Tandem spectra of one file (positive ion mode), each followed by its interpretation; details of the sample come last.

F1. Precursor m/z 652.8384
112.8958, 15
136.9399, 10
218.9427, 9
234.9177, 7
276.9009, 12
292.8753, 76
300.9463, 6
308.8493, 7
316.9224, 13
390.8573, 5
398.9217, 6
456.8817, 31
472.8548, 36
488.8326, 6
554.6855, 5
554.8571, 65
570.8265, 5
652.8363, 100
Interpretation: Likely inorganic or metal-containing ion. Observed at 0.4 min.

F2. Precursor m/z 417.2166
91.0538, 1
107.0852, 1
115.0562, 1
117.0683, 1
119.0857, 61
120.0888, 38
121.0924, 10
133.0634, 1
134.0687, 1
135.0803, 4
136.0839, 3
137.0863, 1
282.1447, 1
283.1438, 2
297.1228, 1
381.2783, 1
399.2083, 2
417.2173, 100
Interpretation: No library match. Formula candidates: C26H29N2O3+ (72% of fragment height). Top candidate: [M+H]+ of C26H28N2O3. Assuming C26H29N2O3+: fragment formulas: 135.0803 C9H11O+, 119.0857 C9H11+. Observed at 0.6 min.

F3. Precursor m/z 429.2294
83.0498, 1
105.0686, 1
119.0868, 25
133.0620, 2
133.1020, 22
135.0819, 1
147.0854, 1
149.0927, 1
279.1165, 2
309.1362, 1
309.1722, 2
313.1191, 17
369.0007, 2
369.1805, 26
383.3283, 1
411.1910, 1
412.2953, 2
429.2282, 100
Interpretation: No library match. No confident formula. Low-mass fragments fit 133.1020 C10H13+, 83.0498 C5H7O+. Observed at 0.7 min.

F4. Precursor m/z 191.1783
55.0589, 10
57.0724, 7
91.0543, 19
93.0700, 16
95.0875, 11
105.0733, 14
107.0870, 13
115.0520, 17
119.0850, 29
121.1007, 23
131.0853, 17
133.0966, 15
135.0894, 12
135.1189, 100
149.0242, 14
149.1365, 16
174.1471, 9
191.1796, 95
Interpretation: Best ion formula, uncertain: C14H23+. This ion alone may not settle the call. Observed at 0.9 min.

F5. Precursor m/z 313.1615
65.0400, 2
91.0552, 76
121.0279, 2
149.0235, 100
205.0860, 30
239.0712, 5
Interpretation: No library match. Formula candidates: C14H26NaO6+ (88% of fragment height). Low-mass fragments fit 91.0552 C7H7+. Often a marker: 91.0552 (benzyl or tropylium); isomers are possible. Observed at 1.0 min.

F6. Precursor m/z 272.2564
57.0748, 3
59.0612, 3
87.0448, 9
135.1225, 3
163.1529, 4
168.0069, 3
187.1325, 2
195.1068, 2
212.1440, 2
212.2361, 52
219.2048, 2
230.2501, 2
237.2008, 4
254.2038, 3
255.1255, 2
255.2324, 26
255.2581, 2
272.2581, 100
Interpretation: Best ion formula, uncertain: C16H34NO2+. A better scan would help confirm this. Observed at 1.2 min.

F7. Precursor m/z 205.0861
57.0720, 1
65.0380, 2
77.0424, 1
84.9944, 2
91.0568, 1
93.0331, 3
105.0720, 2
107.0856, 1
121.0315, 6
127.9535, 1
149.0242, 100 C8H5O3+ loss of C4H8
151.0861, 3
163.9691, 2
169.9706, 3
170.9642, 1
188.0718, 1
Interpretation: [M+H-H2O]+ of C12H14O4; probably Monobutyl phthalate, CCCCOC(=O)c1ccccc1C(=O)O or a near isomer. Observed at 1.9 min.
Ranked candidates for C12H14O4 [M+H-H2O]+: Monobutyl phthalate, CCCCOC(=O)c1ccccc1C(=O)O: 39% | not listed: 61%

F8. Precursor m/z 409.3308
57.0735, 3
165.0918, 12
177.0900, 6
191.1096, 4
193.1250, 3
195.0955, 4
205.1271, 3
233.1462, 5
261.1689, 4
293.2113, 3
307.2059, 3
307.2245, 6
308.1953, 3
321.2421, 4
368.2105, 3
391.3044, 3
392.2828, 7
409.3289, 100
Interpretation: Best ion formula, uncertain: C25H45O4+. Observed at 2.0 min.

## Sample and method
Sample origin: Homo sapiens
Run details: clinical group: Normoglycemic; method: reversed-phase LC-MS QTOF positive mode; material: plasma; neuropathy: no neuropathy
Title: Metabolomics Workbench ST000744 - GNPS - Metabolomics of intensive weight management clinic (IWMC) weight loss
Keywords: Metabolomics Workbench, ST000744, MS analysis
Repository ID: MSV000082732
